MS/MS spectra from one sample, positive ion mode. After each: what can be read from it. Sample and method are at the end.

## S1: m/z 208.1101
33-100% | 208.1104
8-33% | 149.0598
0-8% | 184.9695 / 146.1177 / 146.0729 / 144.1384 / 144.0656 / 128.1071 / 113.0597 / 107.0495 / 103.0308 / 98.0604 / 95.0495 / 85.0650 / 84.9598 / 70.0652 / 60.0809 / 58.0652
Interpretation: Small ions: 107.0495 C7H7O+, 98.0604 C5H8NO+, 95.0495 C6H7O+, 85.0650 C5H9O+, 70.0652 C4H8N+, 60.0809 C3H10N+, 58.0652 C3H8N+. Tentative formulas, best first: C8H19NO3P+ 0.50. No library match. Observed at 1.9 min.

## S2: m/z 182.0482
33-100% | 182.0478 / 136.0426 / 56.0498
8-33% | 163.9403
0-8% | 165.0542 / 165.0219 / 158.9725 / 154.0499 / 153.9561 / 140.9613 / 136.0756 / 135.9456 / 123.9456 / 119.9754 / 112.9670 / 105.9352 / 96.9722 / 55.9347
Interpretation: Likely methionine sulfone, CS(=O)(=O)CCC(N)C(=O)O (C5H11NO4S, [M+H]+). A better scan would help confirm this. Observed at 1.7 min.
Annotated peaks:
  56.0498 = C3H6N+
  136.0426 = C4H10NO2S+ loss of CH2O2
  182.0478 = precursor
Ranked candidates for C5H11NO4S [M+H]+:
  methionine sulfone, CS(=O)(=O)CCC(N)C(=O)O: 0.80
  not listed: 0.20

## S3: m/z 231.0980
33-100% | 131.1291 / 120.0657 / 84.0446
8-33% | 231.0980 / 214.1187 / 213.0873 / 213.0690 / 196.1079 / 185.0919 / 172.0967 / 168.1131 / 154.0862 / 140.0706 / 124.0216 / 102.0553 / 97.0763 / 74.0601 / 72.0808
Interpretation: Composition C9H15N2O5+; not identified further. Observed at 2.1 min.
Annotated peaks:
  72.0808 = C4H10N+
  74.0601 = C3H8NO+
  84.0446 = C4H6NO+
  97.0763 = C5H9N2+
  102.0553 = C4H8NO2+
  120.0657 = C4H10NO3+
  140.0706 = C7H10NO2+ loss of C2H5NO3
  154.0862 = C8H12NO2+ loss of CH3NO3
  172.0967 = C8H14NO3+ loss of CHNO2
  185.0919 = C8H13N2O3+ loss of CH2O2
  213.0873 = C9H13N2O4+ loss of H2O
  231.0980 = precursor
Ranked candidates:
  Glu-Thr, CC(O)C(NC(=O)C(N)CCC(=O)O)C(=O)O as [M+H-H2O]+: 0.30
  gamma-glutamylthreonine, CC(O)C(NC(=O)CCC(N)C(=O)O)C(=O)O as [M+H-H2O]+: 0.04
  CC=C(NC=O)C(=O)NC(C(=O)O)C(C)O as [M+H]+ (in silico): 0.03
  not listed: 0.63

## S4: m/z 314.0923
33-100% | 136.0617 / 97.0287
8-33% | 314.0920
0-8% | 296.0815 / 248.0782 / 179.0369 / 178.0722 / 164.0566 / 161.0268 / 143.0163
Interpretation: Likely formula C11H15N5O4S ([M+H]+, ion C11H16N5O4S+). Class: 5'-deoxyribonucleosides. Observed at 2.1 min.
Annotated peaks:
  97.0287 = C5H5O2+
  136.0617 = C5H6N5+
  164.0566 = C6H6N5O+
  296.0815 = C11H14N5O3S+ loss of H2O
  314.0920 = precursor
Ranked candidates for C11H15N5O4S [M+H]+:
  5'-Deoxy-5'-(methylsulfinyl)adenosine, C[S+]([O-])CC1OC(n2cnc3c(N)ncnc32)C(O)C1O: 0.30
  not listed: 0.70

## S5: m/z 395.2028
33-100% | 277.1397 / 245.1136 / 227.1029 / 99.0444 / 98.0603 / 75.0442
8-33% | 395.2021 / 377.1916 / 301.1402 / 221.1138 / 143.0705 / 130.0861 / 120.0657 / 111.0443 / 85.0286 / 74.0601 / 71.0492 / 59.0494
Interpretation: Likely formula C16H30N2O9 ([M+H]+, ion C16H31N2O9+). Observed at 2.2 min.
Annotated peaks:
  59.0494 = C3H7O+
  71.0492 = C4H7O+
  74.0601 = C3H8NO+
  75.0442 = C3H7O2+
  85.0286 = C4H5O2+
  98.0603 = C5H8NO+
  99.0444 = C5H7O2+
  111.0443 = C6H7O2+
  120.0657 = C4H10NO3+
  130.0861 = C6H12NO2+
  143.0705 = C7H11O3+
  221.1138 = C8H17N2O5+
  245.1136 = C10H17N2O5+
  277.1397 = C11H21N2O6+
  301.1402 = C13H21N2O6+ loss of C3H10O3
  377.1916 = C16H29N2O8+ loss of H2O
  395.2021 = precursor

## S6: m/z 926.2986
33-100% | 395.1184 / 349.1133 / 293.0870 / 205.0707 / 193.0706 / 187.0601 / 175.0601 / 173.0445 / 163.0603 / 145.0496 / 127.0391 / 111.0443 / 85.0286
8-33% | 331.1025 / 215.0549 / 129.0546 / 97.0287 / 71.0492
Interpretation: Tentative composition C34H56NO28+. Observed at 2.1 min.
Annotated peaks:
  71.0492 = C4H7O+
  85.0286 = C4H5O2+
  97.0287 = C5H5O2+
  111.0443 = C6H7O2+
  127.0391 = C6H7O3+
  129.0546 = C6H9O3+
  145.0496 = C6H9O4+
  163.0603 = C6H11O5+
  173.0445 = C7H9O5+
  175.0601 = C7H11O5+
  187.0601 = C8H11O5+
  193.0706 = C7H13O6+
  205.0707 = C8H13O6+
  215.0549 = C9H11O6+
  293.0870 = C11H17O9+
  331.1025 = C14H19O9+
  349.1133 = C14H21O10+
  395.1184 = C15H23O12+

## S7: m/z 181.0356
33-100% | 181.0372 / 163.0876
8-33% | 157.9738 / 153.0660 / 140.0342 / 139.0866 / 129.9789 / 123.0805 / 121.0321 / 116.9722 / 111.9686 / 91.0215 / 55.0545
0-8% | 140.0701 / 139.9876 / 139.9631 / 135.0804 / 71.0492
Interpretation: Composition C6H5N4O3+; not identified further. Possibly formed in the source. Observed at 2.2 min.

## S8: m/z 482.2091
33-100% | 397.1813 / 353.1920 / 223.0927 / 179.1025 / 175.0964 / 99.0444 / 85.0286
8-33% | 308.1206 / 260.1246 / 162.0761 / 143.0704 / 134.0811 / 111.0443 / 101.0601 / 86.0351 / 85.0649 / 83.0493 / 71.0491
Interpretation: Small ions: 134.0811 C5H12NO3+, 111.0443 C6H7O2+, 101.0601 C5H9O2+, 99.0444 C5H7O2+, 85.0286 C4H5O2+, 83.0493 C5H7O+. No formula scored well. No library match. Observed at 2.3 min.

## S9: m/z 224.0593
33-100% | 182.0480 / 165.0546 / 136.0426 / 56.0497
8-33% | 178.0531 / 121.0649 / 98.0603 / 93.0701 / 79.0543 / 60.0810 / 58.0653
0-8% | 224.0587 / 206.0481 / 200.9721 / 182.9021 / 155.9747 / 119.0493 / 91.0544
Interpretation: [M+H]+ of C7H13NO5S; best candidate, uncertain: N-acetyl-methionine sulfone, CC(=O)NC(CCS(C)(=O)=O)C(=O)O. Class: Carboxylic acids and derivatives. Observed at 1.7 min.
Annotated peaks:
  56.0497 = C3H6N+
  58.0653 = C3H8N+
  60.0810 = C3H10N+
  79.0543 = C6H7+
  91.0544 = C7H7+
  93.0701 = C7H9+
  98.0603 = C5H8NO+
  136.0426 = C4H10NO2S+ loss of C3H4O3
  178.0531 = C6H12NO3S+ loss of CH2O2
  182.0480 = C5H12NO4S+ loss of C2H2O
  206.0481 = C7H12NO4S+ loss of H2O
  224.0587 = precursor
Ranked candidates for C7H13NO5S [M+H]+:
  N-acetyl-methionine sulfone, CC(=O)NC(CCS(C)(=O)=O)C(=O)O: 0.61
  not listed: 0.39

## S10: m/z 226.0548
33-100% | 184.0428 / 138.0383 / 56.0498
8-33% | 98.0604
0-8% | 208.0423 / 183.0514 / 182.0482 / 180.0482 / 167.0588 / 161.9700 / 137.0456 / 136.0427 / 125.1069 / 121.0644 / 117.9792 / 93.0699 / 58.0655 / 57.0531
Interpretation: Tentative composition C7H14NO5S+. The selected precursor is its M+2 isotope peak. Observed at 1.6 min.

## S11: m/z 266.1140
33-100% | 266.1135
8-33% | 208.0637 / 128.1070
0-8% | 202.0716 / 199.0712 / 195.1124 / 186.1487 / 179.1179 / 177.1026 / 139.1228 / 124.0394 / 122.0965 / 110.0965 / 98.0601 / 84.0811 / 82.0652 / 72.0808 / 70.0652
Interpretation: Small ions: 139.1228 C8H15N2+, 122.0965 C8H12N+, 84.0811 C5H10N+, 72.0808 C4H10N+. No formula scored well. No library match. Observed at 1.8 min.

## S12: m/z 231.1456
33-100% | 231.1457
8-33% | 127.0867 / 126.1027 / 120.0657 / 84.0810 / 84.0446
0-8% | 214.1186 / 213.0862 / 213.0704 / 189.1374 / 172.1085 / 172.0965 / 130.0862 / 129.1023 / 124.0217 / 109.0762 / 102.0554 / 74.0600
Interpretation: [M+H]+ of C9H18N4O3; best candidate, uncertain: 2-acetamido-6-(diaminomethylideneamino)hexanoic acid, CC(=O)NC(CCCCN=C(N)N)C(=O)O. Observed at 1.7 min.
Annotated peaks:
  74.0600 = C3H8NO+
  84.0446 = C4H6NO+
  84.0810 = C5H10N+
  102.0554 = C4H8NO2+
  109.0762 = C6H9N2+
  120.0657 = C4H10NO3+
  126.1027 = C6H12N3+
  127.0867 = C6H11N2O+
  129.1023 = C6H13N2O+
  130.0862 = C6H12NO2+
  172.0965 = C8H14NO3+ loss of CH5N3
  172.1085 = C7H14N3O2+ loss of C2H5NO
  214.1186 = C9H16N3O3+ loss of NH3
  231.1457 = precursor
Ranked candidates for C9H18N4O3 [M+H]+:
  2-acetamido-6-(diaminomethylideneamino)hexanoic acid, CC(=O)NC(CCCCN=C(N)N)C(=O)O: 0.58
  not listed: 0.42

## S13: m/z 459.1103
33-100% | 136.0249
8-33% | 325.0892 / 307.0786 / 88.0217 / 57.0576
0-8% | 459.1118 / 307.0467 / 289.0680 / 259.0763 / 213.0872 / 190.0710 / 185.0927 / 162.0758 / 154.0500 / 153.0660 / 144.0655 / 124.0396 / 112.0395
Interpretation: Small ions: 124.0396 C6H6NO2+. Tentative formulas, best first: C15H27N2O10S2+ 0.34. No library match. Observed at 1.9 min.

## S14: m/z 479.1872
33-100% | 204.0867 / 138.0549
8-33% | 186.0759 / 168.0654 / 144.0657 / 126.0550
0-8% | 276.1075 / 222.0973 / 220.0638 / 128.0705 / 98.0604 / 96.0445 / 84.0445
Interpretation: Likely (NAG)(NAM)-None, CC(=O)NC1C(OC2C(CO)OC(O)C(NC(C)=O)C2OC(C)C(=O)O)OC(CO)C(O)C1O or a close isomer (C19H32N2O13, [M+H-H2O]+). Observed at 2.1 min.
Annotated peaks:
  84.0445 = C4H6NO+
  98.0604 = C5H8NO+
  126.0550 = C6H8NO2+
  138.0549 = C7H8NO2+
  144.0657 = C6H10NO3+
  168.0654 = C8H10NO3+
  186.0759 = C8H12NO4+
  204.0867 = C8H14NO5+
Ranked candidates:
  (NAG)(NAM)-None, CC(=O)NC1C(OC2C(CO)OC(O)C(NC(C)=O)C2OC(C)C(=O)O)OC(CO)C(O)C1O as [M+H-H2O]+: 0.48
  (NAG)(anNAM)-None, CC(=O)NC1C(OC2C3COC(O3)C(NC(C)=O)C2OC(C)C(=O)O)OC(CO)C(O)C1O as [M+H]+: 0.07
  beta-MurNAc-(1->4)-GlcpNAc, CC(=O)NC1C(O)OC(CO)C(OC2OC(CO)C(O)C(OC(C)C(=O)O)C2NC(C)=O)C1O as [M+H-H2O]+: 0.07
  CC(=O)NC1C(OC(=O)C(C)OC2C(O)C(CO)OC(O)C2NC(C)=O)OC(CO)C(O)C1O as [M+H-H2O]+: 0.03
  not listed: 0.35

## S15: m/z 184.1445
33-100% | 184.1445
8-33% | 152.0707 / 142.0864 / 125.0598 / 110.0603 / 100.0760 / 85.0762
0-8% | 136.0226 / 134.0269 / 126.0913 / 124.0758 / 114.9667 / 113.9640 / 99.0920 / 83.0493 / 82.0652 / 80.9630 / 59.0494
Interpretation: Tentative composition C9H18N3O+. The call may need more than this one scan. Observed at 1.9 min.
Annotated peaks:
  59.0494 = C3H7O+
  82.0652 = C5H8N+
  83.0493 = C5H7O+
  85.0762 = C4H9N2+ loss of C5H9NO
  99.0920 = C5H11N2+ loss of C4H7NO
  100.0760 = C5H10NO+ loss of C4H8N2
  110.0603 = C6H8NO+ loss of C3H10N2
  124.0758 = C7H10NO+ loss of C2H8N2
  126.0913 = C7H12NO+ loss of C2H6N2
  184.1445 = precursor

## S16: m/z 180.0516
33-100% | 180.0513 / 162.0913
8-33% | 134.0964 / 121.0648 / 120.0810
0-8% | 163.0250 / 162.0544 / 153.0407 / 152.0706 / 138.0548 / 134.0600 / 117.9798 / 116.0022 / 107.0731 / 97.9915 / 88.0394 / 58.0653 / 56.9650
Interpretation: Tentative composition C6H6N5O2+. Possibly formed in the source. Observed at 2.3 min.

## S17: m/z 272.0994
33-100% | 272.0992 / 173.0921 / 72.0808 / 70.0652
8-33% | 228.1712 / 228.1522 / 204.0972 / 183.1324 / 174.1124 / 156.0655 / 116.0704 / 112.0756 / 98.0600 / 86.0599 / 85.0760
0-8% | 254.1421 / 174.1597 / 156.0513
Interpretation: Tentative formulas, best first: C9H14N5O5+ 0.73. If right, neutral C9H13N5O5, [M+H]+. Assuming C9H14N5O5+: fragments: 204.0972 C7H14N3O4+, 173.0921 C7H13N2O3+, 156.0655 C7H10NO3+, 116.0704 C5H10NO2+, 112.0756 C6H10NO+, 98.0600 C5H8NO+, 86.0599 C4H8NO+, 85.0760 C4H9N2+, 72.0808 C4H10N+, 70.0652 C4H8N+. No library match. Observed at 2.2 min.

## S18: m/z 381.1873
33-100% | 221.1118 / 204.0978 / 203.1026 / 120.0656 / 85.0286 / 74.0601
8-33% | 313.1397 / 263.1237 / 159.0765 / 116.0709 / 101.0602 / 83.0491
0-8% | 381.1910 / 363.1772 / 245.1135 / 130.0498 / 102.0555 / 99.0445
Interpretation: Likely formula C15H28N2O9 ([M+H]+, ion C15H29N2O9+). Observed at 2.1 min.
Annotated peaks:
  74.0601 = C3H8NO+
  83.0491 = C5H7O+
  85.0286 = C4H5O2+
  99.0445 = C5H7O2+
  101.0602 = C5H9O2+
  102.0555 = C4H8NO2+
  116.0709 = C5H10NO2+
  120.0656 = C4H10NO3+
  130.0498 = C5H8NO3+
  159.0765 = C6H11N2O3+
  203.1026 = C8H15N2O4+
  245.1135 = C10H17N2O5+
  263.1237 = C10H19N2O6+
  313.1397 = C14H21N2O6+ loss of CH8O3
  363.1772 = C15H27N2O8+ loss of H2O
  381.1910 = precursor

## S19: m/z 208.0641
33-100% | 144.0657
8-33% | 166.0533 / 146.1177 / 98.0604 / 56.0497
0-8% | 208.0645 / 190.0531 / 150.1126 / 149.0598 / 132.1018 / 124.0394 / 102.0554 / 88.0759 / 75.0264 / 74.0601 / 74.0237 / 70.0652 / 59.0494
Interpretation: [M+H]+ of C7H13NO4S; best candidate, uncertain: N-Acetylmethionine sulfoxide, CC(=O)NC(CCS(C)=O)C(=O)O. Observed at 1.6 min.
Annotated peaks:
  56.0497 = C3H6N+
  70.0652 = C4H8N+
  74.0237 = C2H4NO2+
  98.0604 = C5H8NO+
  144.0657 = C6H10NO3+ loss of CH4OS
  166.0533 = C5H12NO3S+ loss of C2H2O
  208.0645 = precursor
Ranked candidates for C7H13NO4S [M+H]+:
  N-Acetylmethionine sulfoxide, CC(=O)NC(CCS(C)=O)C(=O)O: 0.63
  not listed: 0.37

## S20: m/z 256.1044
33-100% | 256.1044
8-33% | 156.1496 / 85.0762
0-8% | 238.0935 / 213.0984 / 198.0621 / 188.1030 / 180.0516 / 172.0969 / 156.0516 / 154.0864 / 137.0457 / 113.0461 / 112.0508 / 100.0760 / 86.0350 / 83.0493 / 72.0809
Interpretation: Likely formula C9H13N5O4 ([M+H]+, ion C9H14N5O4+). Observed at 2.2 min.
Annotated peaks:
  72.0809 = C4H10N+
  83.0493 = C5H7O+
  85.0762 = C4H9N2+
  100.0760 = C5H10NO+
  112.0508 = C4H6N3O+
  137.0457 = C5H5N4O+
  180.0516 = C6H6N5O2+ loss of C3H8O2
  188.1030 = C7H14N3O3+ loss of C2N2O
  198.0621 = C6H8N5O3+ loss of C3H6O
  213.0984 = C8H13N4O3+ loss of HNCO
  238.0935 = C9H12N5O3+ loss of H2O
  256.1044 = precursor
Ranked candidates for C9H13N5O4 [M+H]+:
  ganciclovir, Nc1nc2c(ncn2COC(CO)CO)c(=O)[nH]1: 0.25
  Nc1nc2c(c(=O)[nH]1)NCC(C(=O)C(O)CO)N2: 0.05
  not listed: 0.70

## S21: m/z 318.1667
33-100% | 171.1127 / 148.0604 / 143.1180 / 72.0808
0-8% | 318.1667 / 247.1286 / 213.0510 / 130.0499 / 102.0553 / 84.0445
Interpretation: Tentatively Ala-Val-Glu, CC(N)C(=O)NC(C(=O)NC(CCC(=O)O)C(=O)O)C(C)C or a related isomer (C13H23N3O6, [M+H]+). Observed at 2.1 min.
Annotated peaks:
  72.0808 = C4H10N+
  130.0499 = C5H8NO3+
  143.1180 = C7H15N2O+
  148.0604 = C5H10NO4+
  171.1127 = C8H15N2O2+
  247.1286 = C10H19N2O5+ loss of C3H5NO
  318.1667 = precursor
Ranked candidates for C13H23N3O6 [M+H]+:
  Ala-Val-Glu, CC(N)C(=O)NC(C(=O)NC(CCC(=O)O)C(=O)O)C(C)C: 0.34
  not listed: 0.66

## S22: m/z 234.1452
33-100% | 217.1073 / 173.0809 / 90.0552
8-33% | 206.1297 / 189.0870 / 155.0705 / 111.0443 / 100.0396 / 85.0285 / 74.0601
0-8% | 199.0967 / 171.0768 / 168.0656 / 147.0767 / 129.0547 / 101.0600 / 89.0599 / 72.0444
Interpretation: Tentative composition C9H20N3O4+. Observed at 1.9 min.
Annotated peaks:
  74.0601 = C3H8NO+
  85.0285 = C4H5O2+
  89.0599 = C4H9O2+
  90.0552 = C3H8NO2+
  100.0396 = C4H6NO2+
  101.0600 = C5H9O2+
  111.0443 = C6H7O2+
  129.0547 = C6H9O3+
  147.0767 = C5H11N2O3+ loss of C4H9NO
  155.0705 = C8H11O3+ loss of CH9N3O
  173.0809 = C8H13O4+ loss of CH7N3
  189.0870 = C7H13N2O4+ loss of C2H7N

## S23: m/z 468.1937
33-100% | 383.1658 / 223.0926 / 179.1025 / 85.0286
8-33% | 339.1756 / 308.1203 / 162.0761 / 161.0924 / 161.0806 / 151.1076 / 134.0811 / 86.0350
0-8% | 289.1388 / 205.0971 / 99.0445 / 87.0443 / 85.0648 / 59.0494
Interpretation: Small ions: 161.0924 C6H13N2O3+, 151.1076 C5H15N2O3+, 134.0811 C5H12NO3+, 99.0445 C5H7O2+, 87.0443 C4H7O2+, 85.0286 C4H5O2+, 59.0494 C3H7O+. Tentative formulas, best first: C16H30N5O11+ 0.11. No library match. Observed at 2.1 min.

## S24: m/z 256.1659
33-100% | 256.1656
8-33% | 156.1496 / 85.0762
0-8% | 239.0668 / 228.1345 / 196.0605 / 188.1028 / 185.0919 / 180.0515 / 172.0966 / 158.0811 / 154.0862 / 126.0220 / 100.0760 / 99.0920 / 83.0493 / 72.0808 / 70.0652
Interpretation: Tentative composition C12H22N3O3+. Observed at 2.2 min.
Annotated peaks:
  70.0652 = C4H8N+
  72.0808 = C4H10N+
  83.0493 = C5H7O+
  85.0762 = C4H9N2+
  99.0920 = C5H11N2+
  100.0760 = C5H10NO+
  154.0862 = C8H12NO2+
  156.1496 = C8H18N3+
  158.0811 = C7H12NO3+ loss of C5H10N2
  172.0966 = C8H14NO3+ loss of C4H8N2
  185.0919 = C8H13N2O3+ loss of C4H9N
  188.1028 = C7H14N3O3+ loss of C5H8
  228.1345 = C10H18N3O3+ loss of C2H4
  256.1656 = precursor

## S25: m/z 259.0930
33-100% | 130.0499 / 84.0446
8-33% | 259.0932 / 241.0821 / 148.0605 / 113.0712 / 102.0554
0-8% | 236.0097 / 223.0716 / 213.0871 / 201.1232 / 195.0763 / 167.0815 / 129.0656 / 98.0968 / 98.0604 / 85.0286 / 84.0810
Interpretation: Tentatively Glu-glu, NC(CCC(=O)O)C(=O)NC(CCC(=O)O)C(=O)O or a related isomer (C10H16N2O7, [M+H-H2O]+). Class: Carboxylic acids and derivatives. Observed at 2.2 min.
Annotated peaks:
  84.0446 = C4H6NO+
  98.0968 = C6H12N+
  102.0554 = C4H8NO2+
  113.0712 = C5H9N2O+
  130.0499 = C5H8NO3+
  148.0605 = C5H10NO4+
  167.0815 = C8H11N2O2+ loss of C2H4O4
  195.0763 = C9H11N2O3+ loss of CH2O2 + H2O
  213.0871 = C9H13N2O4+ loss of CH2O2
  241.0821 = C10H13N2O5+ loss of H2O
  259.0932 = precursor
Ranked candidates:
  Glu-glu, NC(CCC(=O)O)C(=O)NC(CCC(=O)O)C(=O)O as [M+H-H2O]+: 0.53
  PyroGlu-Glu, O=C(O)CCC(NC(=O)C1CCC(=O)N1)C(=O)O as [M+H]+: 0.17
  .gamma.-Glutamyl-L-glutamic Acid, NC(CCC(=O)NC(CCC(=O)O)C(=O)O)C(=O)O as [M+H-H2O]+: 0.08
  not listed: 0.22

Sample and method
Species named by the depositors: Cyanobacteria
Mass spectrometer: Q Exactive
Preparation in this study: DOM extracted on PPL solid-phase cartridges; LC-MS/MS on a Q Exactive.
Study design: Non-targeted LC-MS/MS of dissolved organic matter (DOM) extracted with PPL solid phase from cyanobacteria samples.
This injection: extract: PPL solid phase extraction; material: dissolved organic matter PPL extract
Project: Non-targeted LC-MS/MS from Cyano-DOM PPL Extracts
